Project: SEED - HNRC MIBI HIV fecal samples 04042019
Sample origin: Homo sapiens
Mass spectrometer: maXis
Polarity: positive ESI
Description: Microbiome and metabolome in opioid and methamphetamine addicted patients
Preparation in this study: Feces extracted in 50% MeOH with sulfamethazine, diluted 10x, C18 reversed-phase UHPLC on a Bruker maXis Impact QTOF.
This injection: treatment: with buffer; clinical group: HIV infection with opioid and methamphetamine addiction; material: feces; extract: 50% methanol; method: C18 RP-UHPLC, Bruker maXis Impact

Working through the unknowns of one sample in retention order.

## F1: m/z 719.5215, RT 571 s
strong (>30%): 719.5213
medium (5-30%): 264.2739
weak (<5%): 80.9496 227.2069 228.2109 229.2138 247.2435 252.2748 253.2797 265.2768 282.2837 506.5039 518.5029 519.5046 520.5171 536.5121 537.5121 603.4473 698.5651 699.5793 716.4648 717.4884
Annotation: Best ion formula, uncertain: C44H72NaO6+. Another ion of the same compound would help confirm this.

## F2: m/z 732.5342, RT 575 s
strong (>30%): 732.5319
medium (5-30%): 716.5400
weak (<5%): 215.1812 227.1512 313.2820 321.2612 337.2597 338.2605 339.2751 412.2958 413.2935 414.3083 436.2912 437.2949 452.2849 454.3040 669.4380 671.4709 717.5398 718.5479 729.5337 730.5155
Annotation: No formula scored well. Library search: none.

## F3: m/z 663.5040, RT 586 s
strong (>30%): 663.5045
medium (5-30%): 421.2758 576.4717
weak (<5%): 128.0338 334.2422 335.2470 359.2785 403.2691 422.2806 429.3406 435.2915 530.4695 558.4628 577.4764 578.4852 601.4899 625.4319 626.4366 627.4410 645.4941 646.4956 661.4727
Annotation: Precursor loses H2O to 645.4941. Low-mass fragments fit 128.0338 C5H6NO3+. No formula scored well. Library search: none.

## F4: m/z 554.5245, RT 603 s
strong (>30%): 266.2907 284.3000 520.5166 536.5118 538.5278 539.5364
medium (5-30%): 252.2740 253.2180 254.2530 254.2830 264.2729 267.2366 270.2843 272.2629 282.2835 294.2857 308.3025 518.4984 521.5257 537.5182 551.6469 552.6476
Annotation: Precursor loses H2O to 536.5118. No formula scored well. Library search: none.

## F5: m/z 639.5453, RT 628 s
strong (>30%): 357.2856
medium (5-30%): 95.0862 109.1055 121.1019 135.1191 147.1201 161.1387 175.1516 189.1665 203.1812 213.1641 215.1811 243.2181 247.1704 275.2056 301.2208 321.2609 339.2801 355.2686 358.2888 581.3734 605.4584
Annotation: Low-mass fragments fit 161.1387 C6H17N4O+, 121.1019 C9H13+, 95.0862 C7H11+. No formula scored well. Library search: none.

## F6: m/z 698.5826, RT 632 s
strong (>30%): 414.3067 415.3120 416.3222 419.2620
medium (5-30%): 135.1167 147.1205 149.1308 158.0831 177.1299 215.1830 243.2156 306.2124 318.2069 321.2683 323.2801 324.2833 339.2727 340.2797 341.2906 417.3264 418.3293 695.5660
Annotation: Low-mass fragments fit 135.1167 C10H15+. No formula scored well. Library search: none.

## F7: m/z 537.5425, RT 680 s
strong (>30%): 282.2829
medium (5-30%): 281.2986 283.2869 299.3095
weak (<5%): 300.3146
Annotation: Composition C34H69N2O2+; not identified further. Some main peaks are unassigned, so the spectrum may be mixed.

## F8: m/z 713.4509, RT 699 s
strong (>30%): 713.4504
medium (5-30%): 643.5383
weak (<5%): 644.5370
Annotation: Best ion formula, uncertain: C36H66NaO12+. Another ion of the same compound would help confirm this.

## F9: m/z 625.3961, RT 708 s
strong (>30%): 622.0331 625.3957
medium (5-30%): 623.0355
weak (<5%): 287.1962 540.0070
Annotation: Best ion formula, uncertain: C32H58NaO10+. Another ion of the same compound would help confirm this.

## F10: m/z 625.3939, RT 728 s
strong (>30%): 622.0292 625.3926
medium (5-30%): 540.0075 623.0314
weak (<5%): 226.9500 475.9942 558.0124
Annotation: Composition C32H58NaO10+; not identified further. Another ion of the same compound would help confirm this. Some main peaks are unassigned, so the spectrum may be mixed.

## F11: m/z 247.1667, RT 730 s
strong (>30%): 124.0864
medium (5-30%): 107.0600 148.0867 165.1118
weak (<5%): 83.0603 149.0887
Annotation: Best ion formula, uncertain: C12H19N6+.
Fragment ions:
  165.1118 C8H13N4+
  148.0867 C8H10N3+
  124.0864 C6H10N3+
  107.0600 C6H7N2+

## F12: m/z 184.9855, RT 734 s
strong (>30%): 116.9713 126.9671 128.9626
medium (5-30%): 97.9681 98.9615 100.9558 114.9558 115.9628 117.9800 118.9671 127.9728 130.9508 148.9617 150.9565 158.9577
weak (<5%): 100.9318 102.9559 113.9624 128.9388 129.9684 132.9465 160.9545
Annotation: Reads as inorganic or metal-containing ion.

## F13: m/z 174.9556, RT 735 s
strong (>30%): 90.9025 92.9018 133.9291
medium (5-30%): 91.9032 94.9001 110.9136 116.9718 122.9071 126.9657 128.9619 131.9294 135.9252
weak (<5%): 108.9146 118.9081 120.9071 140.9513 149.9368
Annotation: Reads as inorganic or metal-containing ion.

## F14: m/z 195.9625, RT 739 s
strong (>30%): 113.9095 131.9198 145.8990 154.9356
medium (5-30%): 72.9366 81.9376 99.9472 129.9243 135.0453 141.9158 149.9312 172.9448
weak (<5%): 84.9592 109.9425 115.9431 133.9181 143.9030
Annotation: Reads as inorganic or metal-containing ion.

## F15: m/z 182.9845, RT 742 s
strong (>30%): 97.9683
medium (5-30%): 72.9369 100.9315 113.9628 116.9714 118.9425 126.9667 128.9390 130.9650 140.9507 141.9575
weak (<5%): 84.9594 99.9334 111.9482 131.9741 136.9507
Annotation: Reads as inorganic or metal-containing ion.
